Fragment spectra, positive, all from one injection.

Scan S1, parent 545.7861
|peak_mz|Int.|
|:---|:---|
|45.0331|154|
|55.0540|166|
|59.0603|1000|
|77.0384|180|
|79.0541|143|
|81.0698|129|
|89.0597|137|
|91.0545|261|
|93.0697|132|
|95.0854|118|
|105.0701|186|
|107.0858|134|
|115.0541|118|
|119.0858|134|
Small ions: 119.0858 C9H11+, 115.0541 C9H7+, 107.0858 C8H11+, 105.0701 C8H9+, 95.0854 C7H11+, 93.0697 C7H9+, 91.0545 C7H7+, 89.0597 C4H9O2+, 81.0698 C6H9+, 79.0541 C6H7+, 77.0384 C6H5+, 59.0603 C2H7N2+, 55.0540 C4H7+, 45.0331 C2H5O+. Commonly read as 91.0545 (benzyl or tropylium), though other structures fit. RT 10.1 min.

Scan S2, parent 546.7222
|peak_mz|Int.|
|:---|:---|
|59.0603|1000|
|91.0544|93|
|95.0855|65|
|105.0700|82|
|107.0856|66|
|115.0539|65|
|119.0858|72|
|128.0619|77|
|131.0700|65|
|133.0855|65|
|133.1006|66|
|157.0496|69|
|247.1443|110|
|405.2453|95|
Small ions: 157.0496 C7H9O4+, 131.0700 C6H11O3+, 119.0858 C9H11+, 115.0539 C9H7+, 107.0856 C8H11+, 105.0700 C8H9+, 95.0855 C7H11+, 91.0544 C7H7+, 59.0603 C2H7N2+. RT 10.1 min.

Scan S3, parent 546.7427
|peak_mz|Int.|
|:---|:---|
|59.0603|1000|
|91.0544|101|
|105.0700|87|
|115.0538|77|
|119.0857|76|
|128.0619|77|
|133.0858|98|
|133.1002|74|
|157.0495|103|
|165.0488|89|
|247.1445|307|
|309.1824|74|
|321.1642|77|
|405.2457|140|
Small ions: 157.0495 C7H9O4+, 119.0857 C9H11+, 105.0700 C8H9+, 91.0544 C7H7+, 59.0603 C2H7N2+. RT 10.1 min.

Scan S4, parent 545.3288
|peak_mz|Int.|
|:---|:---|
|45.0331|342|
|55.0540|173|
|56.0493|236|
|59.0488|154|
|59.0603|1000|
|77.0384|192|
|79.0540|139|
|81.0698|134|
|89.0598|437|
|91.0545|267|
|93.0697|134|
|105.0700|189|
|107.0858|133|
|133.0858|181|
Ion formula probably C26H50NaO10+. This spectrum alone may not be enough to confirm it. RT 10.1 min.
Peak assignments: 107.0858 = C8H11+; 105.0700 = C8H9+; 93.0697 = C7H9+; 91.0545 = C7H7+; 89.0598 = C4H9O2+; 81.0698 = C6H9+; 79.0540 = C6H7+; 77.0384 = C6H5+; 59.0488 = C3H7O+; 55.0540 = C4H7+; 45.0331 = C2H5O+
Chance of each structure for C26H50O10 [M+Na]+: 0.29 CCCCCCCCCCCC(=O)OCCOCCOCCOCCOCCOCCOCC(=O)O; 0.71 none of these

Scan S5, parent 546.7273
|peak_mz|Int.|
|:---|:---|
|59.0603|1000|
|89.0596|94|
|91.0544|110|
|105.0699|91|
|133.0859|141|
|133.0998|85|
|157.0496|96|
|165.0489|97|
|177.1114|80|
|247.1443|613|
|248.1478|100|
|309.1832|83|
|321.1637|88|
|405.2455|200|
Small ions: 157.0496 C7H9O4+, 105.0699 C8H9+, 91.0544 C7H7+, 89.0596 C4H9O2+, 59.0603 C2H7N2+. RT 10.1 min.

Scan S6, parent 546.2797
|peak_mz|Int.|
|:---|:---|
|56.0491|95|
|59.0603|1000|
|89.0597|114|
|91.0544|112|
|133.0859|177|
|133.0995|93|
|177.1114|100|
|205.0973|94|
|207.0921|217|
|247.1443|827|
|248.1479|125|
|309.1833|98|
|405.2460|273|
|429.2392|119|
Small ions: 91.0544 C7H7+, 89.0597 C4H9O2+, 59.0603 C2H7N2+, 56.0491 C3H6N+. RT 10.2 min.

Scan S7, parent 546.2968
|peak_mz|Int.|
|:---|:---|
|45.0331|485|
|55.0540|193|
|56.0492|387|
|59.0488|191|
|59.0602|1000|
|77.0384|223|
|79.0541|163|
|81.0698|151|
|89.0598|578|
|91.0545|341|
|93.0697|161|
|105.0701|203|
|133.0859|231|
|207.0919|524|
Small ions: 105.0701 C8H9+, 93.0697 C7H9+, 91.0545 C7H7+, 89.0598 C4H9O2+, 81.0698 C6H9+, 79.0541 C6H7+, 77.0384 C6H5+, 59.0602 C2H7N2+, 59.0488 C3H7O+, 56.0492 C3H6N+, 55.0540 C4H7+, 45.0331 C2H5O+. Commonly read as 91.0545 (benzyl or tropylium), 89.0598 (polyethylene glycol unit), though other structures fit. RT 10.2 min.

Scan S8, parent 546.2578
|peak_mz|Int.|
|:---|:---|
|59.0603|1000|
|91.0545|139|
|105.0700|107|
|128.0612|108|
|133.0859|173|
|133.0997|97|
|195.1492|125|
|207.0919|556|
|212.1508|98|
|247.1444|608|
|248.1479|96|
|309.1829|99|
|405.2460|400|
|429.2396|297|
Small ions: 105.0700 C8H9+, 91.0545 C7H7+, 59.0603 C2H7N2+. RT 10.2 min.

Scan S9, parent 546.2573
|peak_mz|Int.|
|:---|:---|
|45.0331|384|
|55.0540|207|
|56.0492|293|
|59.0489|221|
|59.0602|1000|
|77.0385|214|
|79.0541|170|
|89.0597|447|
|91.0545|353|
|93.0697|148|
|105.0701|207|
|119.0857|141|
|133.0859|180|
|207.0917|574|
Small ions: 119.0857 C9H11+, 105.0701 C8H9+, 93.0697 C7H9+, 91.0545 C7H7+, 89.0597 C4H9O2+, 79.0541 C6H7+, 77.0385 C6H5+, 59.0602 C2H7N2+, 59.0489 C3H7O+, 56.0492 C3H6N+, 55.0540 C4H7+, 45.0331 C2H5O+. Commonly read as 91.0545 (benzyl or tropylium), 89.0597 (polyethylene glycol unit), though other structures fit. Candidate ion formulas, none certain: C29H37N3NaO6+ (score 0.08, explains 96%). RT 10.2 min.

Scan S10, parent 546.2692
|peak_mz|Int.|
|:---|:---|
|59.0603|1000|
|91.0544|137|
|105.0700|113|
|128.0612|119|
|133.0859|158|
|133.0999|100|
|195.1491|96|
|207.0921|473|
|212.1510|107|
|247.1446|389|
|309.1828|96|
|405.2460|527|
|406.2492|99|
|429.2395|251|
Ion formula probably C29H40NO9+. This spectrum alone may not be enough to confirm it. Some main peaks are unassigned, so the spectrum may be mixed. RT 10.2 min.

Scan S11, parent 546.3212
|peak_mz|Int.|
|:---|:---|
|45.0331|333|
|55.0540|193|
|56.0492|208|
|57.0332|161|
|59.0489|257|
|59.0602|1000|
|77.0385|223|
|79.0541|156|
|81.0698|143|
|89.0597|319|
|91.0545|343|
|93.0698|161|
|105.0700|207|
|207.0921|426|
Small ions: 105.0700 C8H9+, 93.0698 C7H9+, 91.0545 C7H7+, 89.0597 C4H9O2+, 81.0698 C6H9+, 79.0541 C6H7+, 77.0385 C6H5+, 59.0602 C2H7N2+, 59.0489 C3H7O+, 57.0332 C3H5O+, 56.0492 C3H6N+, 55.0540 C4H7+, 45.0331 C2H5O+. Commonly read as 91.0545 (benzyl or tropylium), 89.0597 (polyethylene glycol unit), though other structures fit. RT 10.2 min.

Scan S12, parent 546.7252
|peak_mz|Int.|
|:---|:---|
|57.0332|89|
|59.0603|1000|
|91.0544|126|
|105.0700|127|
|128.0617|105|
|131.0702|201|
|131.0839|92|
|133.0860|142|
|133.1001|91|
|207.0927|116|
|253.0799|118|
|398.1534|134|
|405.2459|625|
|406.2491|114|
Small ions: 131.0702 C6H11O3+, 105.0700 C8H9+, 91.0544 C7H7+, 59.0603 C2H7N2+, 57.0332 C3H5O+. RT 10.2 min.

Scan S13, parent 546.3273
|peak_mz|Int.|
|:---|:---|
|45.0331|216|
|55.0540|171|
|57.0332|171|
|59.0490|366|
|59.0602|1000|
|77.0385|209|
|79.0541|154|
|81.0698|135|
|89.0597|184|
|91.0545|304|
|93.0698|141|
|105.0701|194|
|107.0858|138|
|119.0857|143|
Small ions: 119.0857 C9H11+, 107.0858 C8H11+, 105.0701 C8H9+, 93.0698 C7H9+, 91.0545 C7H7+, 89.0597 C4H9O2+, 81.0698 C6H9+, 79.0541 C6H7+, 77.0385 C6H5+, 59.0602 C2H7N2+, 59.0490 C3H7O+, 57.0332 C3H5O+, 55.0540 C4H7+, 45.0331 C2H5O+. Commonly read as 91.0545 (benzyl or tropylium), 89.0597 (polyethylene glycol unit), though other structures fit. RT 10.2 min.

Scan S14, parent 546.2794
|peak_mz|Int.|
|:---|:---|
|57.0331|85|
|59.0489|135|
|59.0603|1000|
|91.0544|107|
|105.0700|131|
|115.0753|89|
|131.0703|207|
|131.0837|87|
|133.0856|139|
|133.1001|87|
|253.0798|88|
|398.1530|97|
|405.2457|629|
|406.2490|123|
Small ions: 131.0703 C6H11O3+, 115.0753 C6H11O2+, 105.0700 C8H9+, 91.0544 C7H7+, 59.0603 C2H7N2+, 59.0489 C3H7O+, 57.0331 C3H5O+. RT 10.2 min.

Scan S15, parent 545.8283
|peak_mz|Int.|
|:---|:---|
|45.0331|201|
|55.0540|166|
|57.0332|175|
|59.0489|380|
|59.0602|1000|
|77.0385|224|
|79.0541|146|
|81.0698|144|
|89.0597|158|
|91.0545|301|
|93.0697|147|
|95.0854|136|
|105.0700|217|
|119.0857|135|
Small ions: 119.0857 C9H11+, 105.0700 C8H9+, 95.0854 C7H11+, 93.0697 C7H9+, 91.0545 C7H7+, 89.0597 C4H9O2+, 81.0698 C6H9+, 79.0541 C6H7+, 77.0385 C6H5+, 59.0602 C2H7N2+, 59.0489 C3H7O+, 57.0332 C3H5O+, 55.0540 C4H7+, 45.0331 C2H5O+. Commonly read as 91.0545 (benzyl or tropylium), 89.0597 (polyethylene glycol unit), though other structures fit. RT 10.2 min.

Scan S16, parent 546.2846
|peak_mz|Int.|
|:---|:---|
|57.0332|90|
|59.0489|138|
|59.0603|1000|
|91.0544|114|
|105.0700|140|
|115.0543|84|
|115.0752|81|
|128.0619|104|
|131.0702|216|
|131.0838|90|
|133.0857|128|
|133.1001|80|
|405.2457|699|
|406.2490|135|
Small ions: 131.0702 C6H11O3+, 115.0752 C6H11O2+, 115.0543 C9H7+, 105.0700 C8H9+, 91.0544 C7H7+, 59.0603 C2H7N2+, 59.0489 C3H7O+, 57.0332 C3H5O+. RT 10.2 min.

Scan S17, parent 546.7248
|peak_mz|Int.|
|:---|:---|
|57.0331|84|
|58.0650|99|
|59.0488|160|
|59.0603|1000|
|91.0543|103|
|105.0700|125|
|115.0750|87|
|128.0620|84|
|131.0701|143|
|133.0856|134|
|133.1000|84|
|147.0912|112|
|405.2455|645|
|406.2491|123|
Small ions: 131.0701 C6H11O3+, 115.0750 C6H11O2+, 105.0700 C8H9+, 91.0543 C7H7+, 59.0603 C2H7N2+, 59.0488 C3H7O+, 58.0650 C3H8N+, 57.0331 C3H5O+. RT 10.3 min.

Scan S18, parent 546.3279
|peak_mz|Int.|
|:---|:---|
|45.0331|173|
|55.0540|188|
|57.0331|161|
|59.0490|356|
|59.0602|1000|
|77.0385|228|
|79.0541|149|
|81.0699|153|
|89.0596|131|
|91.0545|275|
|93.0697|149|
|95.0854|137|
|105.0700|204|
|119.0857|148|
Small ions: 119.0857 C9H11+, 105.0700 C8H9+, 95.0854 C7H11+, 93.0697 C7H9+, 91.0545 C7H7+, 89.0596 C4H9O2+, 81.0699 C6H9+, 79.0541 C6H7+, 77.0385 C6H5+, 59.0602 C2H7N2+, 59.0490 C3H7O+, 57.0331 C3H5O+, 55.0540 C4H7+, 45.0331 C2H5O+. Commonly read as 91.0545 (benzyl or tropylium), though other structures fit. Candidate ion formulas, none certain: C28H44N5O6+ (score 0.33, explains 88%). RT 10.3 min.

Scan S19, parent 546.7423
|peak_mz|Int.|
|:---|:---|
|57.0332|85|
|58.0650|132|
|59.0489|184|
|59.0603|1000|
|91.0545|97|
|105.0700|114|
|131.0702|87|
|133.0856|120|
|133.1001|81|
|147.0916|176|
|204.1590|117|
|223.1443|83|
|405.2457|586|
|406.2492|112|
Small ions: 147.0916 C9H11N2+, 131.0702 C6H11O3+, 105.0700 C8H9+, 91.0545 C7H7+, 59.0603 C2H7N2+, 59.0489 C3H7O+, 58.0650 C3H8N+, 57.0332 C3H5O+. RT 10.3 min.

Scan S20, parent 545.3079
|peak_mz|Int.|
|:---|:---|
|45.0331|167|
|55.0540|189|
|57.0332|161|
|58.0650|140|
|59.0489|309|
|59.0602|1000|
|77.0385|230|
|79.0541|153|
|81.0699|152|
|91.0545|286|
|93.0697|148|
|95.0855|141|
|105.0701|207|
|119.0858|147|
Ion formula probably C29H46NaO8+. RT 10.3 min.
Peak assignments: 119.0858 = C9H11+; 105.0701 = C8H9+; 95.0855 = C7H11+; 93.0697 = C7H9+; 91.0545 = C7H7+; 81.0699 = C6H9+; 79.0541 = C6H7+; 77.0385 = C6H5+; 59.0489 = C3H7O+; 57.0332 = C3H5O+; 55.0540 = C4H7+; 45.0331 = C2H5O+

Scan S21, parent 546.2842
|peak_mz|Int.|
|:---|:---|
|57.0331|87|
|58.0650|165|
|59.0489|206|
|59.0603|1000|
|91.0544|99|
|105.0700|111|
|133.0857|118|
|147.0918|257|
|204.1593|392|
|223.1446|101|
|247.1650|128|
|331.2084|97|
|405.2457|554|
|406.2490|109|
Small ions: 147.0918 C9H11N2+, 105.0700 C8H9+, 91.0544 C7H7+, 59.0603 C2H7N2+, 59.0489 C3H7O+, 58.0650 C3H8N+, 57.0331 C3H5O+. Candidate ion formulas, none certain: C25H44N3O8S+ (score 0.35, explains 96%). RT 10.3 min.

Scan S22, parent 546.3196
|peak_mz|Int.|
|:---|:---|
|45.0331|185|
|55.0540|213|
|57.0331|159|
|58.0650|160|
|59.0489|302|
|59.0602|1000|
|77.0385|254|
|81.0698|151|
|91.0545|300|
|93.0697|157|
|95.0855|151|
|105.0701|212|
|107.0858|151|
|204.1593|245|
Small ions: 107.0858 C8H11+, 105.0701 C8H9+, 95.0855 C7H11+, 93.0697 C7H9+, 91.0545 C7H7+, 81.0698 C6H9+, 77.0385 C6H5+, 59.0602 C2H7N2+, 59.0489 C3H7O+, 58.0650 C3H8N+, 57.0331 C3H5O+, 55.0540 C4H7+, 45.0331 C2H5O+. Commonly read as 91.0545 (benzyl or tropylium), though other structures fit. RT 10.3 min.

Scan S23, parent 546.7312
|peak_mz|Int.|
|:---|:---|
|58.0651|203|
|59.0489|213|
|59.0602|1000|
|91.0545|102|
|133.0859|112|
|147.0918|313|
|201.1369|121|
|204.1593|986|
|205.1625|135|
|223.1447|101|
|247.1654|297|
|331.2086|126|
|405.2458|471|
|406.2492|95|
Small ions: 147.0918 C9H11N2+, 91.0545 C7H7+, 59.0602 C2H7N2+, 59.0489 C3H7O+, 58.0651 C3H8N+. RT 10.3 min.

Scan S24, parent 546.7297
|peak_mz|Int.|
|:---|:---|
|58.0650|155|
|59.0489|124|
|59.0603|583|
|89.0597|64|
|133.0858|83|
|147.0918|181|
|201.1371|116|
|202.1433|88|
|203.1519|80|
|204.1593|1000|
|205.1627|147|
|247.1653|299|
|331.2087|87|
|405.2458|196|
Small ions: 147.0918 C9H11N2+, 89.0597 C4H9O2+, 59.0603 C2H7N2+, 59.0489 C3H7O+, 58.0650 C3H8N+. RT 10.3 min.

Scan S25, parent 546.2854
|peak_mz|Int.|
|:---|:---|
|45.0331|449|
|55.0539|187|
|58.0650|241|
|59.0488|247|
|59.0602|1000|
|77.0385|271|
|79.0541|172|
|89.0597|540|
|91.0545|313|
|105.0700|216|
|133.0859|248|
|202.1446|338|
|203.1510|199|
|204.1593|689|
Small ions: 105.0700 C8H9+, 91.0545 C7H7+, 89.0597 C4H9O2+, 79.0541 C6H7+, 77.0385 C6H5+, 59.0602 C2H7N2+, 59.0488 C3H7O+, 58.0650 C3H8N+, 55.0539 C4H7+, 45.0331 C2H5O+. Commonly read as 91.0545 (benzyl or tropylium), 89.0597 (polyethylene glycol unit), though other structures fit. RT 10.3 min.

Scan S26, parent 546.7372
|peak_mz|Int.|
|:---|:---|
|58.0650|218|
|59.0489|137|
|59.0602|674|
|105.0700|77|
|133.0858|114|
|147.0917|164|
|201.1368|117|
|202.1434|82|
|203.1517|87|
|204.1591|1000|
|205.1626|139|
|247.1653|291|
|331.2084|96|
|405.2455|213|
Small ions: 147.0917 C9H11N2+, 105.0700 C8H9+, 59.0602 C2H7N2+, 59.0489 C3H7O+, 58.0650 C3H8N+. RT 10.3 min.

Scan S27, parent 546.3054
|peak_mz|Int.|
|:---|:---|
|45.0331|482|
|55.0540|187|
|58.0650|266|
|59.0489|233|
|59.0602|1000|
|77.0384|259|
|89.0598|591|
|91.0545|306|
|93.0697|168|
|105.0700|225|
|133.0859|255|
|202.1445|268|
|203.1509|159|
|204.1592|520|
Small ions: 105.0700 C8H9+, 93.0697 C7H9+, 91.0545 C7H7+, 89.0598 C4H9O2+, 77.0384 C6H5+, 59.0602 C2H7N2+, 59.0489 C3H7O+, 58.0650 C3H8N+, 55.0540 C4H7+, 45.0331 C2H5O+. Commonly read as 91.0545 (benzyl or tropylium), 89.0598 (polyethylene glycol unit), though other structures fit. RT 10.3 min.

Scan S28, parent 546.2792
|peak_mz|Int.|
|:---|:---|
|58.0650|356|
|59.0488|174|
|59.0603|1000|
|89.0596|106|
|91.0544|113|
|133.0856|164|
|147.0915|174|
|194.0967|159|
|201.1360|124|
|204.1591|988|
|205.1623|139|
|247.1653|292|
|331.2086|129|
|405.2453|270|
Small ions: 147.0915 C9H11N2+, 91.0544 C7H7+, 89.0596 C4H9O2+, 59.0603 C2H7N2+, 59.0488 C3H7O+, 58.0650 C3H8N+. RT 10.3 min.

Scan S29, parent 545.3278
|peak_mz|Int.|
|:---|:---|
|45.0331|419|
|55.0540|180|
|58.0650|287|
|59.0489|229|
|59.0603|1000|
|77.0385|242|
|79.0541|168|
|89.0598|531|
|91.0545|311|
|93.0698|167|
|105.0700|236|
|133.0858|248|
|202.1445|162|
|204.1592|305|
Small ions: 105.0700 C8H9+, 93.0698 C7H9+, 91.0545 C7H7+, 89.0598 C4H9O2+, 79.0541 C6H7+, 77.0385 C6H5+, 59.0603 C2H7N2+, 59.0489 C3H7O+, 58.0650 C3H8N+, 55.0540 C4H7+, 45.0331 C2H5O+. Commonly read as 91.0545 (benzyl or tropylium), 89.0598 (polyethylene glycol unit), though other structures fit. RT 10.3 min.

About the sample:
Source given for the study: Water
Method: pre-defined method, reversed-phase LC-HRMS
Material: river water passive sampler extract
Repository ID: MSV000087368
